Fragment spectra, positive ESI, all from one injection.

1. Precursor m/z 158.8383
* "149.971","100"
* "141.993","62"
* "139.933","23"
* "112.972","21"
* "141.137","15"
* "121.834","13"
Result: Likely inorganic or metal-containing ion. Estimated probability 0.65. Retention 18.6 min.

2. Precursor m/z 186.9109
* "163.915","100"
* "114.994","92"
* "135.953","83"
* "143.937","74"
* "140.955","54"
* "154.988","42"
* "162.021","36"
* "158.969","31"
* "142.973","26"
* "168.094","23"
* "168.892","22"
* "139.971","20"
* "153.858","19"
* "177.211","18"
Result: Likely inorganic or metal-containing ion. Estimated probability 0.65. Retention 18.7 min.

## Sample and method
Species: Fungi
Acquired on: amaZon X
Preparation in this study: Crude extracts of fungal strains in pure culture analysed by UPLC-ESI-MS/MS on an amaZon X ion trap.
Method: UPLC-ESI-MS/MS, amaZon X
Setting: root endosphere isolate
Material: crude extract of pure fungal culture
Study: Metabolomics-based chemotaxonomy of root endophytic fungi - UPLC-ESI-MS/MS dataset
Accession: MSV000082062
